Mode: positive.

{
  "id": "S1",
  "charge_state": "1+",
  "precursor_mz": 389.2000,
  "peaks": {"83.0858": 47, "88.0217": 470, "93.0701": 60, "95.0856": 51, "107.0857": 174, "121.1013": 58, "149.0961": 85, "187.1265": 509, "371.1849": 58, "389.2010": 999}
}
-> Low-mass fragments fit 149.0961 C10H13O+, 121.1013 C9H13+, 107.0857 C8H11+, 95.0856 C7H11+, 93.0701 C7H9+, 83.0858 C6H11+. Formula candidates: C20H29N4O2S+ 0.11. Eluted at 8.0 min.

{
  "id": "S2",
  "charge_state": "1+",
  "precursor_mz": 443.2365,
  "peaks": {"88.0217": [181, "C3H6NS+"], "169.1013": [49, "C13H13+"], "179.0854": 21, "187.1265": [999, "C9H19N2S+"], "197.0962": 104, "225.0913": [244, "C15H13O2+"]}
}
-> Ion formula probably C25H35N2O3S+. Confidence 0.59. Eluted at 7.9 min.
Ranked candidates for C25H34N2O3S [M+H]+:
- CCSC1=NC2(C(=O)N1CC)c1cc(OCC3CC3)ccc1CC21CCC(OC)CC1: 30%
- not listed: 70%

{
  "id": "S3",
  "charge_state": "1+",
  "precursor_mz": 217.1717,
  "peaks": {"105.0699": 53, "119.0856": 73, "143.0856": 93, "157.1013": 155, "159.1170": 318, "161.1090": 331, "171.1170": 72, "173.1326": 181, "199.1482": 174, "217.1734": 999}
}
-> Losses from the precursor: C4H8 to 161.1090. Low-mass fragments fit 173.1326 C13H17+, 171.1170 C13H15+, 159.1170 C12H15+, 157.1013 C12H13+, 143.0856 C11H11+, 119.0856 C9H11+, 105.0699 C8H9+. Eluted at 8.0 min.

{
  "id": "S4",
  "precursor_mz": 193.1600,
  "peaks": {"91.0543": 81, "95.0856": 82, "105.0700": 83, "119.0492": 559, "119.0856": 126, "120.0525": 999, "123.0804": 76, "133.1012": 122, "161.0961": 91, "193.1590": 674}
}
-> Low-mass fragments fit 133.1012 C10H13+, 123.0804 C8H11O+, 119.0856 C9H11+, 105.0700 C8H9+, 95.0856 C7H11+, 91.0543 C7H7+. Eluted at 8.0 min.

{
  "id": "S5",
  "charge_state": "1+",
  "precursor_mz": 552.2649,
  "peaks": {"87.0441": [322, "C4H7O2+"], "105.0546": [69, "C4H9O3+"], "155.0703": [999, "C8H11O3+"], "173.0809": [237, "C8H13O4+"], "191.0914": [116, "C8H15O5+"], "241.1070": [116, "C12H17O5+"], "259.1175": [262, "C12H19O6+"], "277.1281": [96, "C12H21O7+"], "345.1545": [115, "C16H25O8+"], "363.1647": [61, "C16H27O9+"]}
}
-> [M+NH4]+ of C24H38O13, probably CC(O)CC(=O)OC(C)CC(=O)OC(C)CC(=O)OC(C)CC(=O)OC(C)CC(=O)OC(C)CC(=O)O. Confidence 0.76. Eluted at 8.1 min.
Ranked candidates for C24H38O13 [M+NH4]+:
- CC(O)CC(=O)OC(C)CC(=O)OC(C)CC(=O)OC(C)CC(=O)OC(C)CC(=O)OC(C)CC(=O)O: 76%
- not listed: 24%

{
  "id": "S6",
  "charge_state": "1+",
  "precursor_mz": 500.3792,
  "peaks": {"97.0649": 38, "99.0806": [65, "C6H11O+"], "101.0963": 32, "109.0647": 32, "115.0755": [144, "C6H11O2+"], "117.0911": [999, "C6H13O2+"], "175.1331": [413, "C9H19O3+"], "233.1749": [158, "C12H25O4+"], "447.3467": 95, "483.3530": [52, "C24H51O9+"]}
}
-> [M+NH4]+ of C24H50O9, probably PPG (8), CC(O)COC(C)COC(C)COC(C)COC(C)COC(C)COC(C)COC(C)CO. Confidence 0.76. Eluted at 7.8 min.
Ranked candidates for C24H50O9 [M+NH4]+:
- PPG (8), CC(O)COC(C)COC(C)COC(C)COC(C)COC(C)COC(C)COC(C)CO: 76%
- OCCCOCCCOCCCOCCCOCCCOCCCOCCCOCCCO: 5%
- CC(O)COC(C)COC(C)COC(C)COCC(C)OCC(C)OCC(C)OCC(C)O: 4%
- not listed: 15%

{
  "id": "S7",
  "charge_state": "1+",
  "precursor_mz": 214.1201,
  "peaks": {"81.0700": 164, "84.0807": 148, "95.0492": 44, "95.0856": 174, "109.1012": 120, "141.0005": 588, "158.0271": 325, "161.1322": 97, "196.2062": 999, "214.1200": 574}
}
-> Ion formula C12H17NNaO+; adduct and structure open. This ion alone may not settle the call. Eluted at 7.8 min.

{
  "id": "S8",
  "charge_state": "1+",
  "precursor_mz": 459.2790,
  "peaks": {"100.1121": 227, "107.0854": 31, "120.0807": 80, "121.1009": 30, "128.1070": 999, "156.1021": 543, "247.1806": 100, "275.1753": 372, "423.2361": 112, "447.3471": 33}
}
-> Low-mass fragments fit 156.1021 C8H14NO2+, 128.1070 C7H14NO+, 120.0807 C8H10N+, 100.1121 C6H14N+. Formula candidates: C25H39N4O2S+ 0.34. Eluted at 7.9 min.

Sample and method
Source given for the study: environmental samples
MS platform: Q Exactive
Material: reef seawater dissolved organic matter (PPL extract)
Setting: coral reef, Moorea
Extract: solid-phase extraction (PPL)
Study: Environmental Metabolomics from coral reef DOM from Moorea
